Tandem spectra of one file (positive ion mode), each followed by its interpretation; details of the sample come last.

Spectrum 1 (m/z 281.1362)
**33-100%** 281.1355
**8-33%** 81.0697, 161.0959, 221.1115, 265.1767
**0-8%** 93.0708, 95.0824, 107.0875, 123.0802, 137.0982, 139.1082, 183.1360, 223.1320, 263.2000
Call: Ion formula probably C13H22NaO5+. RT 174 s.

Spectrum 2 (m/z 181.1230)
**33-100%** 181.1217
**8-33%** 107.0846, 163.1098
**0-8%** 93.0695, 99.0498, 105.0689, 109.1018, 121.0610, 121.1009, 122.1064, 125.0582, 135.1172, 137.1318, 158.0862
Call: C11H17O2+; most likely C11H16O2 as [M+H]+. No structure assigned. RT 175 s.

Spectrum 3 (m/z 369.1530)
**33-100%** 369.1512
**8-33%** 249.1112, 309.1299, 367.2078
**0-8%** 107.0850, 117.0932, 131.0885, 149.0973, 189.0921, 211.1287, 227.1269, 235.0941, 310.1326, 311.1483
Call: Ion formula probably C16H26NaO8+. RT 175 s.
Peak formulas, by exact mass: 369.1512 C16H26NaO8+ (precursor) | 309.1299 C14H22NaO6+ (C2H4O2 lost) | 249.1112 C14H17O4+ | 235.0941 C11H16NaO4+ | 227.1269 C12H19O4+ | 189.0921 C12H13O2+ | 107.0850 C8H11+

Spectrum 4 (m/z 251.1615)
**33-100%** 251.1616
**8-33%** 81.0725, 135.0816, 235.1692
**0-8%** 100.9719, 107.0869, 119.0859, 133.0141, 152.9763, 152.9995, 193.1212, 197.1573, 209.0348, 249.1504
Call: Ion formula probably C13H24NaO3+. RT 175 s.

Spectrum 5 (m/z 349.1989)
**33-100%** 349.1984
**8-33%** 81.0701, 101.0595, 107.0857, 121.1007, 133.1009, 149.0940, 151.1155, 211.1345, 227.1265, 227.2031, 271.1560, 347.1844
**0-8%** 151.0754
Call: Ion formula probably C20H29O5+. This scan alone may not settle the call. RT 176 s.

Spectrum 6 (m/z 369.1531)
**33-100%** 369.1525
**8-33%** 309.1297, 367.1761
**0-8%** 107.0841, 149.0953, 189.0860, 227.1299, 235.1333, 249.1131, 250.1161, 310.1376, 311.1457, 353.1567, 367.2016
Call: Ion formula probably C16H26NaO8+. This scan alone may not settle the call. RT 176 s.
Peak formulas, by exact mass: 369.1525 C16H26NaO8+ (precursor) | 311.1457 C14H24NaO6+ (C2H2O2 lost) | 309.1297 C14H22NaO6+ (C2H4O2 lost) | 249.1131 C14H17O4+ | 235.1333 C14H19O3+ | 149.0953 C10H13O+

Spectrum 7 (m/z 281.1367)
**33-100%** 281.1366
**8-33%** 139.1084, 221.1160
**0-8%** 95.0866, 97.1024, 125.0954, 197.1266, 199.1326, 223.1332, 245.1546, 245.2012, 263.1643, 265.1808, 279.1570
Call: Ion formula probably C13H22NaO5+. This scan alone may not settle the call. RT 176 s.

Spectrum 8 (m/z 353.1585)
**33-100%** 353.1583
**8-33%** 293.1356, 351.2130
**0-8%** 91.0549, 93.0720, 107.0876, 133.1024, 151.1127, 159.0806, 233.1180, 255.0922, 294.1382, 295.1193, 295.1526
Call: Ion formula probably C16H26NaO7+. This scan alone may not settle the call. RT 177 s.
Peak formulas, by exact mass: 353.1583 C16H26NaO7+ (precursor) | 293.1356 C14H22NaO5+ (C2H4O2 lost) | 233.1180 C14H17O3+ | 159.0806 C11H11O+ | 91.0549 C7H7+

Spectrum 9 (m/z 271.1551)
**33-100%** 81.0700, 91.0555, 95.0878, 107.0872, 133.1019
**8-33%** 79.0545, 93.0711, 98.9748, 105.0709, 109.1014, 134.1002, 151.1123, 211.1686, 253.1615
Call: Ion formula probably C14H23O5+. This scan alone may not settle the call. RT 177 s.

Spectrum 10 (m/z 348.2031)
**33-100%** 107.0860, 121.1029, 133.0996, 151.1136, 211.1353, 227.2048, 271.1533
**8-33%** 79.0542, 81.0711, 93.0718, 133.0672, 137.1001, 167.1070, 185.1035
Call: Ion formula probably C16H30NO7+. This scan alone may not settle the call. Much of the strong signal is not assigned to this ion. RT 177 s.

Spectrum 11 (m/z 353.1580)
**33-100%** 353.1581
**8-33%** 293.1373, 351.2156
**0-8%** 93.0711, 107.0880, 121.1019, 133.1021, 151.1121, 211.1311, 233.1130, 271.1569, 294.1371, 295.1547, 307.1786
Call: Ion formula probably C16H26NaO7+. RT 178 s.
Peak formulas, by exact mass: 353.1581 C16H26NaO7+ (precursor) | 295.1547 C16H23O5+ (H3NaO2 lost) | 211.1311 C10H20NaO3+ | 151.1121 C10H15O+ | 133.1021 C10H13+ | 121.1019 C9H13+

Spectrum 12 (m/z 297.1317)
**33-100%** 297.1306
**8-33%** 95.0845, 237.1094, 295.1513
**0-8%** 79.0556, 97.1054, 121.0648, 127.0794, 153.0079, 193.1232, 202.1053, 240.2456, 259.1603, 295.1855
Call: Ion formula C13H22NaO6+; adduct and structure open. This scan alone may not settle the call. RT 178 s.

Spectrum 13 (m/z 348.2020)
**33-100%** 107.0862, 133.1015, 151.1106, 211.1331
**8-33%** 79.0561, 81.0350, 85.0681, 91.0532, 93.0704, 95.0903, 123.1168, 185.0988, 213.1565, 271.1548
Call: C16H30NO7+; most likely C16H26O7 as [M+NH4]+. No structure assigned. RT 178 s.
Peak formulas, by exact mass: 271.1548 C14H23O5+ (C2H7NO2 lost) | 211.1331 C12H19O3+ | 151.1106 C10H15O+ | 133.1015 C10H13+ | 123.1168 C9H15+ | 107.0862 C8H11+ | 93.0704 C7H9+ | 91.0532 C7H7+
Candidates for C16H26O7 [M+NH4]+, with the chance of each: p-Mentha-1,8-diene-6,7-diol 7-glucoside, C=C(C)C1CC=C(COC2OC(CO)C(O)C(O)C2O)C(O)C1: 0.18 | Picrocrocin, CC1=C(C=O)C(C)(C)CC(OC2OC(CO)C(O)C(O)C2O)C1: 0.07 | not listed: 0.75

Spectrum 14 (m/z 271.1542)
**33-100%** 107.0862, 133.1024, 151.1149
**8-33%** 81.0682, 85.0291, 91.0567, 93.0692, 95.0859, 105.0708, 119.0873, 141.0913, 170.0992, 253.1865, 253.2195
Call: C14H23O5+; most likely C14H22O5 as [M+H]+. No structure assigned. RT 179 s.

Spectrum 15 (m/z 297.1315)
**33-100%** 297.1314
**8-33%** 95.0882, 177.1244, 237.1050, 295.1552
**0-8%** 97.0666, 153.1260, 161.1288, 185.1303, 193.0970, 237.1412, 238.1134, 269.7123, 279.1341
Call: Ion formula C13H22NaO6+; adduct and structure open. This scan alone may not settle the call. RT 179 s.

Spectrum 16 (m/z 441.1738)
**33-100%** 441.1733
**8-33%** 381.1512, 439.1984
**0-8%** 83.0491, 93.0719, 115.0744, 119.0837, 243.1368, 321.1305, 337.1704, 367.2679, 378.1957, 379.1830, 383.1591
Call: Ion formula probably C19H30NaO10+. This scan alone may not settle the call. RT 179 s.

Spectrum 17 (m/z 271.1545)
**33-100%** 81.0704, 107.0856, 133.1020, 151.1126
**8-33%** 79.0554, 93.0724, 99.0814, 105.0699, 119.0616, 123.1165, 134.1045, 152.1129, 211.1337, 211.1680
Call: C14H23O5+; most likely C14H22O5 as [M+H]+. No structure assigned. RT 180 s.
Peak formulas, by exact mass: 211.1337 C12H19O3+ (C2H4O2 lost) | 151.1126 C10H15O+ | 133.1020 C10H13+ | 123.1165 C9H15+ | 107.0856 C8H11+ | 105.0699 C8H9+ | 99.0814 C6H11O+ | 81.0704 C6H9+
Candidates for C14H22O5 [M+H]+, with the chance of each: CC(=O)OC1CC2CC(OC2(C)C)C1(C)OC(C)=O: 0.04 | CC(=O)OCC1(C)OC2CC1CCC2(C)OC(C)=O: 0.04 | CC(=O)OCC12OC1(C)CC(OC(C)=O)CC2(C)C: 0.04 | not listed: 0.88

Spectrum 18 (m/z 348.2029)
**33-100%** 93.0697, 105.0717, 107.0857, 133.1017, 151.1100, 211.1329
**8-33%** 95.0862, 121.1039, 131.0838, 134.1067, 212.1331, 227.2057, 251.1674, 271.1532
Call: C16H30NO7+; most likely C16H26O7 as [M+NH4]+. No structure assigned. RT 180 s.

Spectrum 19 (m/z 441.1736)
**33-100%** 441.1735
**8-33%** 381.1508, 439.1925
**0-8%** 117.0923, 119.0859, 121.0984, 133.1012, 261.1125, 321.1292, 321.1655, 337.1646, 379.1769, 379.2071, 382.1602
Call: Ion formula probably C19H30NaO10+. RT 181 s.
Peak formulas, by exact mass: 441.1735 C19H30NaO10+ (precursor) | 381.1508 C17H26NaO8+ (C2H4O2 lost) | 337.1646 C18H25O6+ | 321.1655 C16H26NaO5+ | 321.1292 C15H22NaO6+ | 133.1012 C10H13+ | 119.0859 C9H11+

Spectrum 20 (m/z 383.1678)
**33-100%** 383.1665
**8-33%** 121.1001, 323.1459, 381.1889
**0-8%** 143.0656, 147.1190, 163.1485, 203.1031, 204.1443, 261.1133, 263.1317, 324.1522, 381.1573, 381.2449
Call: Ion formula probably C17H28NaO8+. RT 181 s.
Peak formulas, by exact mass: 383.1665 C17H28NaO8+ (precursor) | 323.1459 C15H24NaO6+ (C2H4O2 lost) | 261.1133 C15H17O4+ | 203.1031 C11H16NaO2+ | 163.1485 C12H19+ | 121.1001 C9H13+

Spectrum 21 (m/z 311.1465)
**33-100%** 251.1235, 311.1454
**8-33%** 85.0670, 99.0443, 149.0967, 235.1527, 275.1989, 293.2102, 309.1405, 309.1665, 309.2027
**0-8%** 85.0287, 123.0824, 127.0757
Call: Ion formula probably C14H24NaO6+. RT 182 s.

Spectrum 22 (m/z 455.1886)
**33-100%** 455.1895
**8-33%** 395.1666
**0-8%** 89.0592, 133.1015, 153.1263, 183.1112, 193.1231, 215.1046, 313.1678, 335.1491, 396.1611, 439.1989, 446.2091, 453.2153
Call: Ion formula probably C20H32NaO10+. RT 182 s.

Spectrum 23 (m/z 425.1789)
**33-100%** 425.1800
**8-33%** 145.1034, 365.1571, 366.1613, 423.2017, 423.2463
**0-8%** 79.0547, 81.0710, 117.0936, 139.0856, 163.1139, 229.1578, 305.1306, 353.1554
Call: Ion formula probably C19H30NaO9+. This scan alone may not settle the call. RT 182 s.

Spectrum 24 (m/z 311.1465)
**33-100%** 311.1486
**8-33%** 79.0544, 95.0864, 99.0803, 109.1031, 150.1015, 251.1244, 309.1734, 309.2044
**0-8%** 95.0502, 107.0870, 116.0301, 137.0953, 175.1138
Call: Ion formula probably C14H24NaO6+. RT 183 s.

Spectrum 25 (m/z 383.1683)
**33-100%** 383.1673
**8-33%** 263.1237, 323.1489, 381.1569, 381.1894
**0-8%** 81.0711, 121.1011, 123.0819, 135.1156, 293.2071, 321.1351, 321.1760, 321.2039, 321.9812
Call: Ion formula C17H28NaO8+; adduct and structure open. This scan alone may not settle the call. RT 183 s.

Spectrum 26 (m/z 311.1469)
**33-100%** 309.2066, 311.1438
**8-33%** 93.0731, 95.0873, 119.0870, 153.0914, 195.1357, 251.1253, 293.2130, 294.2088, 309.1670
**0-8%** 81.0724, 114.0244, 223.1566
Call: Mass differences fit C2H4O2 to 251.1253. No confident formula. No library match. RT 183 s.

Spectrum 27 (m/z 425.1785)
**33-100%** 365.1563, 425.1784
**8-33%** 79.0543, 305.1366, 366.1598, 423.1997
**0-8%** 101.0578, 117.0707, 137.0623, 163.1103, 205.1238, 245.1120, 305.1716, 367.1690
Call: Ion formula probably C19H30NaO9+. This scan alone may not settle the call. RT 184 s.
Peak formulas, by exact mass: 425.1784 C19H30NaO9+ (precursor) | 365.1563 C17H26NaO7+ (C2H4O2 lost) | 305.1716 C16H26NaO4+ | 117.0707 C9H9+ | 79.0543 C6H7+

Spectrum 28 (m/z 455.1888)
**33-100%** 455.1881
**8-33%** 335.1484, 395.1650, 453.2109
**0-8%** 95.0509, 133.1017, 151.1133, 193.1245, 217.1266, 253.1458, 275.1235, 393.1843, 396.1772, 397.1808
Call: Ion formula probably C20H32NaO10+. RT 184 s.
Peak formulas, by exact mass: 455.1881 C20H32NaO10+ (precursor) | 397.1808 C18H30NaO8+ (C2H2O2 lost) | 395.1650 C18H28NaO8+ (C2H4O2 lost) | 275.1235 C14H20NaO4+ | 133.1017 C10H13+

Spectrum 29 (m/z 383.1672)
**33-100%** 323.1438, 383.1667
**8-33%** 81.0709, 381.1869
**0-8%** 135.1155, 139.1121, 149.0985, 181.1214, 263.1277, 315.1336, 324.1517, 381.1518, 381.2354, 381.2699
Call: Ion formula probably C17H28NaO8+. This scan alone may not settle the call. RT 184 s.

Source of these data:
Acquired on: maXis
Method: RP C18 LC-MS/MS positive, maXis qTOF
Run type: blank
Title: AMG 500 antibiotics 09222016
Keywords: Fecal, American Gut, antibiotic
